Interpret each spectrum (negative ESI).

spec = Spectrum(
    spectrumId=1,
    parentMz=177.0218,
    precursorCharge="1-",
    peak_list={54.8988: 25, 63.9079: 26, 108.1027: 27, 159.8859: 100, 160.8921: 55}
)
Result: Likely inorganic or metal-containing ion. Confidence 0.65. Elutes at 0.2 min. CE 40.

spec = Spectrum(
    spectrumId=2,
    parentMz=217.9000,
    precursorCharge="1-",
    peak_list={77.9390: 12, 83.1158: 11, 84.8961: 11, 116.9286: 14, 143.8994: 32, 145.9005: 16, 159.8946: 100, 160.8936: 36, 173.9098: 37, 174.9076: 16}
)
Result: Likely inorganic or metal-containing ion. Confidence 0.65. Elutes at 0.3 min. CE 40.

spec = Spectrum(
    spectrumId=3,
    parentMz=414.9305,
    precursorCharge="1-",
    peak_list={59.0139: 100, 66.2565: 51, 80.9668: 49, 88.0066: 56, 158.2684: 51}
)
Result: Likely inorganic or metal-containing ion. This scan alone may not settle the call. Confidence 0.78. Elutes at 0.8 min. CE 40.

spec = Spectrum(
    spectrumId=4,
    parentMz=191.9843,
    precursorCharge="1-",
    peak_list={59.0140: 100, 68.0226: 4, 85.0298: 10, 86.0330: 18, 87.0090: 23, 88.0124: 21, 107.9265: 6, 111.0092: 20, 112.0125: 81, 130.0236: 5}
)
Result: No annotation. The spectrum may be mixed. Elutes at 1.1 min. CE 40.

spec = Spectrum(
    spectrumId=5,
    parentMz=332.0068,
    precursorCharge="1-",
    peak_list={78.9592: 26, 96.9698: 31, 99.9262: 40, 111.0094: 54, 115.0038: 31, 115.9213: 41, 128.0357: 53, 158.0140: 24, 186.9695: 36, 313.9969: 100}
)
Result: Tentative formulas, best first: C8H12Cl2N3O7- 0.13. Precursor loses H2O to 313.9969. Elutes at 1.1 min. CE 40.

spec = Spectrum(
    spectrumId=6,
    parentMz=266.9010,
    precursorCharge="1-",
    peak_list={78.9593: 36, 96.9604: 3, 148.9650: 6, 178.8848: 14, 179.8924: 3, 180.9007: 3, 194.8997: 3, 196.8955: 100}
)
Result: Likely inorganic or metal-containing ion. Confidence 0.80. Elutes at 1.1 min. CE 40.

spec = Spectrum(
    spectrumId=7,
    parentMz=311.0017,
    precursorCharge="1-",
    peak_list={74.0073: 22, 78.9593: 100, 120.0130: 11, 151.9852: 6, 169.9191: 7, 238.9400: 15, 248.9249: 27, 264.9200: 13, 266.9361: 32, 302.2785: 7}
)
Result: Likely inorganic or metal-containing ion. Confidence 0.80. The spectrum may be mixed. Elutes at 1.1 min. CE 40.

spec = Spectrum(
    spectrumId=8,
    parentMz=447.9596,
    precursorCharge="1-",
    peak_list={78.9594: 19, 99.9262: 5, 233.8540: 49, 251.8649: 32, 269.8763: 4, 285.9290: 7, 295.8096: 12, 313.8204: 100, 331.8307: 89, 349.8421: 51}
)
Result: Likely inorganic or metal-containing ion. Confidence 0.65. Elutes at 1.2 min. CE 40.

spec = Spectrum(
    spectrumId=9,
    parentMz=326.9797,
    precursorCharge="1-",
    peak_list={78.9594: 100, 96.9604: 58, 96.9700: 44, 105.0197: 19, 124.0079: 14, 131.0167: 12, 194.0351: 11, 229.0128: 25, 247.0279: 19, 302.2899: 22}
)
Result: Likely inorganic or metal-containing ion. Confidence 0.80. The spectrum may be mixed. Elutes at 1.2 min. CE 40.

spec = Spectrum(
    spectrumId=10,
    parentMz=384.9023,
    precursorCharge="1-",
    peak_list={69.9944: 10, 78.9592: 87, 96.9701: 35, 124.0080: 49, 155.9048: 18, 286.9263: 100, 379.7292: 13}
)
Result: Likely inorganic or metal-containing ion. Confidence 0.80. Elutes at 1.2 min. CE 40.

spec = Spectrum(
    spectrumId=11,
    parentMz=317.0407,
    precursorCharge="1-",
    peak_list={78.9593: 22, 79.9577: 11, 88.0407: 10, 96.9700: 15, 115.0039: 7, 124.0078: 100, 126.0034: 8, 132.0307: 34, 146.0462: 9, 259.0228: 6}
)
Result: No confident match or formula. Elutes at 1.2 min. CE 40.

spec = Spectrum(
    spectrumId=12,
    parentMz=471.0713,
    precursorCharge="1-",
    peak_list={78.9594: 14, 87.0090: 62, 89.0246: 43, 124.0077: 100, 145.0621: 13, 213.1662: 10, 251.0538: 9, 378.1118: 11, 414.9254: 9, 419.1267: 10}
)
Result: No annotation. Elutes at 1.3 min. CE 40.

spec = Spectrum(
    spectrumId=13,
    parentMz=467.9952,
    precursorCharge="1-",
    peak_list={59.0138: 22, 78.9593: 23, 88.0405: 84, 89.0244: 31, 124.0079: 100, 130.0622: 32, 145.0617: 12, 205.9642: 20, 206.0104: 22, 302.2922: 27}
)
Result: Tentative formulas, best first: C13H15N3O10PS2- 0.09. The spectrum may be mixed. Elutes at 1.3 min. CE 40.

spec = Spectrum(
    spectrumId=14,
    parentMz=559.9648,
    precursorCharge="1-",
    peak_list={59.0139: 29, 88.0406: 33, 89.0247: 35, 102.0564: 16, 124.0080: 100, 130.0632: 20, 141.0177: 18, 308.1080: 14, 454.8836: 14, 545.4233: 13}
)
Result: No confident match or formula. Elutes at 1.3 min. CE 40.

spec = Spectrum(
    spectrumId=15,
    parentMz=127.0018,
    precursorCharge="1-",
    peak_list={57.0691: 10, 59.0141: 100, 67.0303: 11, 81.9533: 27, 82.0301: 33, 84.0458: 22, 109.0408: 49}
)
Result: Unknown. The spectrum may be mixed. Elutes at 1.3 min. CE 40.

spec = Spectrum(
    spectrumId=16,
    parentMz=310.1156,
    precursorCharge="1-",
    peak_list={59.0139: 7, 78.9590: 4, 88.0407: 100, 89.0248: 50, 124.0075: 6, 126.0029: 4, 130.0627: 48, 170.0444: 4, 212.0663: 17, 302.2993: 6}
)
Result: No confident match or formula. The spectrum may be mixed. Elutes at 1.3 min. CE 40.

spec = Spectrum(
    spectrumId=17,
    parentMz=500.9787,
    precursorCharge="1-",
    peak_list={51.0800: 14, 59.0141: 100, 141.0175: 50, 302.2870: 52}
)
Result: Reads as salt cluster ion (C12H18O12Na3K2-). This scan alone may not settle the call. Confidence 0.81. Elutes at 1.5 min. CE 40.

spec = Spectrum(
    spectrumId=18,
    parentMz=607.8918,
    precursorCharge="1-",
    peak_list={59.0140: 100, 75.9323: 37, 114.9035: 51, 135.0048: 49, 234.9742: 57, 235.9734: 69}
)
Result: Likely inorganic or metal-containing ion. Confidence 0.65. Elutes at 1.5 min. CE 40.

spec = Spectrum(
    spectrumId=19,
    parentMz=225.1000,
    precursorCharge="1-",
    peak_list={59.0140: (8, "C2H3O2-"), 93.0462: (7, "C5H5N2-"), 110.0727: (100, "C5H8N3-"), 127.0513: (7, "C5H7N2O2- loss of C4H6N2O"), 154.0625: (68, "C6H8N3O2- loss of C3H5NO"), 181.1108: (8, "C8H13N4O- loss of CO2"), 225.0992: (50, "precursor")}
)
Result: [M-H]- of C9H14N4O3; a weak lead is Carnosine, NCCC(=O)NC(Cc1cnc[nH]1)C(=O)O or something close to it. Confidence 0.67. Elutes at 1.5 min. CE 40.
Candidates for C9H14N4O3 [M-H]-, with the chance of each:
0.48 Carnosine, NCCC(=O)NC(Cc1cnc[nH]1)C(=O)O
0.52 not listed

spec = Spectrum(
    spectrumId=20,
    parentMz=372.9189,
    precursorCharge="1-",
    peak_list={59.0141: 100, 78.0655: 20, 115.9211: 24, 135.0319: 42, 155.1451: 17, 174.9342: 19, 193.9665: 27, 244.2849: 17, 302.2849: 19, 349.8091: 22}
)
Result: Not annotated. Elutes at 1.9 min. CE 40.

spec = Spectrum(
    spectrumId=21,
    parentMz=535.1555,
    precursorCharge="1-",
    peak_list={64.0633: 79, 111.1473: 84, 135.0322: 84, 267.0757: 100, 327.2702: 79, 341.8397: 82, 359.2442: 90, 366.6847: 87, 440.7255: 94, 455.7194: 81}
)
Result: The ion is C20H23N8O10-. This scan alone may not settle the call. Much of the strong signal is not assigned to this ion. Elutes at 3.0 min. CE 40.

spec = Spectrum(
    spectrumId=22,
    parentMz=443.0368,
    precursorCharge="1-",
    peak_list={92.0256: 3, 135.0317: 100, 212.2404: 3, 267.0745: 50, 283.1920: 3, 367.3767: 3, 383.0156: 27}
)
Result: Precursor loses C2H4O2 to 383.0156. Elutes at 3.3 min. CE 40.

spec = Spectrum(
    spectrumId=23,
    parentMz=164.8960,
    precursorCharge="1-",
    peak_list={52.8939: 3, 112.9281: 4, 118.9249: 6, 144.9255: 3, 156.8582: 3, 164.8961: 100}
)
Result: Likely inorganic or metal-containing ion. Confidence 0.65. Elutes at 3.5 min. CE 40.

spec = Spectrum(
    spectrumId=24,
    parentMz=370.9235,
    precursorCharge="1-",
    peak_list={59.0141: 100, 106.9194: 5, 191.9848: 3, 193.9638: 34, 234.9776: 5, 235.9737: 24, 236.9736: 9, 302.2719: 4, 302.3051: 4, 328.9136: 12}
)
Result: Likely inorganic or metal-containing ion. Confidence 0.80. Elutes at 3.6 min. CE 40.

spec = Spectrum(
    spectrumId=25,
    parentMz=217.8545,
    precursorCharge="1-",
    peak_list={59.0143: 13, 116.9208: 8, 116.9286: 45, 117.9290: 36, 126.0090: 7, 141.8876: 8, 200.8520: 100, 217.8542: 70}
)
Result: Likely inorganic or metal-containing ion. Confidence 0.80. Elutes at 3.8 min. CE 40.

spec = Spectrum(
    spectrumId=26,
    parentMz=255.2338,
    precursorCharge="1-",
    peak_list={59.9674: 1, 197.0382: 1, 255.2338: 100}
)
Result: Ion formula probably C16H31O2-. This scan alone may not settle the call. Elutes at 4.6 min. CE 40.

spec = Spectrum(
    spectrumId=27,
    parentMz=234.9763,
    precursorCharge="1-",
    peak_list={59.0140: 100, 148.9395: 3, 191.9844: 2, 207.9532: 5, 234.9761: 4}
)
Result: Tentative formulas, best first: C6H4ClN2O6- 0.11. Elutes at 5.0 min. CE 40.

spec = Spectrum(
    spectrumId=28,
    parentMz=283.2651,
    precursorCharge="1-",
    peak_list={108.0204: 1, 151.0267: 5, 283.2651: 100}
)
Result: Ion formula probably C18H35O2-. Elutes at 5.2 min. CE 40.

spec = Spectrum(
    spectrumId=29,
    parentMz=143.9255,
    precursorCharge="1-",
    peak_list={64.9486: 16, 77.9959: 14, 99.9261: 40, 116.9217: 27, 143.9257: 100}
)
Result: Likely inorganic or metal-containing ion. Confidence 0.65. Elutes at 5.5 min. CE 40.

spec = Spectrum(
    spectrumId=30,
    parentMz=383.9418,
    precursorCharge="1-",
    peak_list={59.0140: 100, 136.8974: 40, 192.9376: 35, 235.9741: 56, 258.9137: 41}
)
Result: Likely inorganic or metal-containing ion. Confidence 0.65. Elutes at 5.6 min. CE 40.

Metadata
Species: Mus musculus
Instrument: Thermo Q Exactive HF hybrid Orbitrap
Preparation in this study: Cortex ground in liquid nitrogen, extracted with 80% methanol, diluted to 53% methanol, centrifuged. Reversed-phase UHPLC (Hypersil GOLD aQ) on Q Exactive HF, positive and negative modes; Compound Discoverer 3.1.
This injection: genotype: FMR1 knockout; material: anterior cingulate cortex; treatment: KO; sample source: Anterior Cingulate Cortex
Project: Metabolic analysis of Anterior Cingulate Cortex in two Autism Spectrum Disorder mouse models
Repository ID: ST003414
